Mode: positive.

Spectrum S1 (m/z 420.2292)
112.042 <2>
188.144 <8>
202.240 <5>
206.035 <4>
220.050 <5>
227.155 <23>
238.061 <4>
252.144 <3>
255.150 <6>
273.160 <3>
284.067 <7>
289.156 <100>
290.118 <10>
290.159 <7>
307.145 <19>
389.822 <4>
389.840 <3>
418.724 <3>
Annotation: Ion C25H30N3O3+, likely [M+H]+ of C25H29N3O3; structure open. Confidence 0.86. tR 951 s.
Peaks: 188.144 = C13H18N+; 227.155 = C15H19N2+; 255.150 = C16H19N2O+; 289.156 = C16H21N2O3+; 290.118 = C19H16NO2+; 307.145 = C19H19N2O2+

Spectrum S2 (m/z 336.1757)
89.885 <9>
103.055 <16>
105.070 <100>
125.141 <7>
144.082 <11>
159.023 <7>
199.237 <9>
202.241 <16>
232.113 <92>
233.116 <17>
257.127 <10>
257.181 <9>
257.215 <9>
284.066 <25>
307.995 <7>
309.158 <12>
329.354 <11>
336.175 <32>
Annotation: Fragments with one fitting formula: 144.082 C10H10N+, 105.070 C8H9+, 103.055 C8H7+. Tentative formulas, best first: C25H22N+, score 0.27. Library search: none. tR 957 s.

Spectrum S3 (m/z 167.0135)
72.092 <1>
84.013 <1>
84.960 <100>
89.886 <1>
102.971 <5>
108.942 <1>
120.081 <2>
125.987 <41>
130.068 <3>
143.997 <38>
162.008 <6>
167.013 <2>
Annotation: Likely inorganic or metal-containing ion. Confidence 0.80. tR 958 s.

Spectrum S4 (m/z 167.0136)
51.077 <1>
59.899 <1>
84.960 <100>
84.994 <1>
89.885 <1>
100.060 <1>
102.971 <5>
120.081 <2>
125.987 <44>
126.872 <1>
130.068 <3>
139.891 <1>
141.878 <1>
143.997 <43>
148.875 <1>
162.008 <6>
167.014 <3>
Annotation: Likely inorganic or metal-containing ion. Confidence 0.80. tR 980 s.

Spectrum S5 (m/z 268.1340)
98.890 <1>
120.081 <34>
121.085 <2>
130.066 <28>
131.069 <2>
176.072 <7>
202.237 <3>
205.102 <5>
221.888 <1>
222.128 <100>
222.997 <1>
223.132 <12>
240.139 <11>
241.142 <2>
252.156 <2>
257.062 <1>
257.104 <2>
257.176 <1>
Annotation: Ion C17H18NO2+, likely [M+H]+ of C17H17NO2; structure open. Confidence 0.75. tR 996 s.
Peaks: 120.081 = C8H10N+; 130.066 = C9H8N+; 176.072 = C10H10NO2+ (loss of C7H8); 205.102 = C16H13+ (loss of CH5NO2); 222.128 = C16H16N+ (loss of CH2O2); 240.139 = C16H18NO+ (loss of CO)
Ranked candidates for C17H17NO2 [M+H]+: 2-(1,3-dihydroisoindol-2-yl)-3-phenylpropanoic acid, O=C(O)C(Cc1ccccc1)N1Cc2ccccc2C1 (17%); 1-benzyl-1,2,3,4-tetrahydroisoquinoline-3-carboxylic acid, O=C(O)C1Cc2ccccc2C(Cc2ccccc2)N1 (6%); O=C(O)C(Cc1ccccc1)NC=Cc1ccccc1 (in silico) (3%); something else (74%)

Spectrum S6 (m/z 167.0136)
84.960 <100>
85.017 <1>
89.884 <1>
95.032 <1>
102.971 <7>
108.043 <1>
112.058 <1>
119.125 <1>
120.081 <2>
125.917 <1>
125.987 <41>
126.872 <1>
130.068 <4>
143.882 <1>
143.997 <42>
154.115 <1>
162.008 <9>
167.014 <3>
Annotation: Likely inorganic or metal-containing ion. Confidence 0.80. tR 1005 s.

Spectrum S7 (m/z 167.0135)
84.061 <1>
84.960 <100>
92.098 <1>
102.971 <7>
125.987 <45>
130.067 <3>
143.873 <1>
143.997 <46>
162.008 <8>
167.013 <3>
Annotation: Likely inorganic or metal-containing ion. Confidence 0.80. tR 1043 s.

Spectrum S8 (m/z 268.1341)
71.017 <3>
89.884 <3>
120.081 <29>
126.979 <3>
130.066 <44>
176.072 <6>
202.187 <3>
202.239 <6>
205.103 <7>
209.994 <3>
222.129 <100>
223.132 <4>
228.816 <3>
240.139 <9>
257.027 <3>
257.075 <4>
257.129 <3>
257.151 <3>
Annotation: Best ion formula, uncertain: C17H18NO2+. May be an in-source fragment. Confidence 0.90. tR 1081 s.
Peaks: 120.081 = C8H10N+; 130.066 = C9H8N+; 176.072 = C10H10NO2+ (loss of C7H8); 205.103 = C16H13+ (loss of CH5NO2); 222.129 = C16H16N+ (loss of CH2O2); 240.139 = C16H18NO+ (loss of CO)

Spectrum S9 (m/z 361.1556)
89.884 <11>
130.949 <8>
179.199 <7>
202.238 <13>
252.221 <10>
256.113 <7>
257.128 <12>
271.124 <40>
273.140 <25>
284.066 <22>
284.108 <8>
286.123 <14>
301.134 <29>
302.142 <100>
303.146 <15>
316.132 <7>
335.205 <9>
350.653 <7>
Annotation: Best ion formula, uncertain: C22H21N2O3+. Confidence 0.58. tR 1106 s.
Peaks: 256.113 = C19H14N+; 257.128 = C15H17N2O2+; 271.124 = C19H15N2+ (loss of C3H6O3); 273.140 = C19H17N2+ (loss of C3H4O3); 284.108 = C20H14NO+ (loss of C2H7NO2); 286.123 = C20H16NO+ (loss of C2H5NO2); 301.134 = C20H17N2O+ (loss of C2H4O2); 302.142 = C20H18N2O+•

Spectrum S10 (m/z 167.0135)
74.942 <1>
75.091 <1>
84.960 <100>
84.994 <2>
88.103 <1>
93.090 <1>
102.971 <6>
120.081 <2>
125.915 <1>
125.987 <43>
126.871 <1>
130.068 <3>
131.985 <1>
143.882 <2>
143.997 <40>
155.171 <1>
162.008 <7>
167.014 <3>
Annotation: Likely inorganic or metal-containing ion. Confidence 0.80. tR 1124 s.

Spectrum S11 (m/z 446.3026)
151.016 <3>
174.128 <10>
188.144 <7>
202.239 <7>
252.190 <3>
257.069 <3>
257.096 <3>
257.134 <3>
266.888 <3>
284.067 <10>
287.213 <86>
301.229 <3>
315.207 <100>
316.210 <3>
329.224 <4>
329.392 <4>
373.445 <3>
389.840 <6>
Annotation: Ion C25H40N3O4+, likely [M+H]+ of C25H39N3O4; structure open. Confidence 0.83. tR 1149 s.
Peaks: 174.128 = C12H16N+; 188.144 = C13H18N+; 287.213 = C18H27N2O+; 315.207 = C19H27N2O2+

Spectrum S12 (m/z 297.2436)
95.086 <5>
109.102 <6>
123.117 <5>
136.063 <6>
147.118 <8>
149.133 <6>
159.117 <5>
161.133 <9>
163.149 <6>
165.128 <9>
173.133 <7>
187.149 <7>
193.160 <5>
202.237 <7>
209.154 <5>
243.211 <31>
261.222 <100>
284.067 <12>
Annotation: Ion C18H33O3+, likely [M+H]+ of C18H32O3; structure open. Confidence 0.70. tR 1170 s.
Peaks: 95.086 = C7H11+; 109.102 = C8H13+; 123.117 = C9H15+; 147.118 = C11H15+; 149.133 = C11H17+; 159.117 = C12H15+; 161.133 = C12H17+; 163.149 = C12H19+; 165.128 = C11H17O+; 209.154 = C13H21O2+ (loss of C5H12O); 243.211 = C18H27+ (loss of 3 H2O); 261.222 = C18H29O+ (loss of 2 H2O)

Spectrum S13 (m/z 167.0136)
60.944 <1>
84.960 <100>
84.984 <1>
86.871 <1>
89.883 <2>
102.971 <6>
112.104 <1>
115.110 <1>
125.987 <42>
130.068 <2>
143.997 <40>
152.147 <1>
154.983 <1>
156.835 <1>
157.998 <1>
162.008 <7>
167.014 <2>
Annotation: Likely inorganic or metal-containing ion. Confidence 0.80. tR 1178 s.

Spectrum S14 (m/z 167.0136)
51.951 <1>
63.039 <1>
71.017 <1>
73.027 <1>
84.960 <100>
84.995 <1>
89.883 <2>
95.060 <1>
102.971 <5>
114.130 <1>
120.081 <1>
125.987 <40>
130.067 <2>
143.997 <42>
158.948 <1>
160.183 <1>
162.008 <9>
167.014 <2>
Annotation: Likely inorganic or metal-containing ion. Confidence 0.80. tR 1220 s.

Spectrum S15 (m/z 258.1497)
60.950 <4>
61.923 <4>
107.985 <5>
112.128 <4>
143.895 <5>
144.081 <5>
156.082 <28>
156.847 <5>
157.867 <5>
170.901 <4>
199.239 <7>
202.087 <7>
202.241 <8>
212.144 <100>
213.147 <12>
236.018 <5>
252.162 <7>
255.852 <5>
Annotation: Ion C16H20NO2+, likely [M+H]+ of C16H19NO2; structure open. A better scan would help confirm this. Confidence 0.91. tR 1226 s.
Peaks: 144.081 = C10H10N+; 156.082 = C11H10N+; 202.087 = C12H12NO2+ (loss of C4H8); 212.144 = C15H18N+ (loss of CH2O2)
Ranked candidates for C16H19NO2 [M+H]+: 4-methyl-2-(naphthalen-2-ylamino)pentanoic acid, CC(C)CC(Nc1ccc2ccccc2c1)C(=O)O (14%); something else (86%)

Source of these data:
Sample origin: Pseudonocardia
Preparation in this study: Bacterial isolates cultured, extracted, and analysed by LC-MS on a Thermo Exactive mass spectrometer with Dionex UltiMate 3000 U-HPLC.
Strain: KRD181
Data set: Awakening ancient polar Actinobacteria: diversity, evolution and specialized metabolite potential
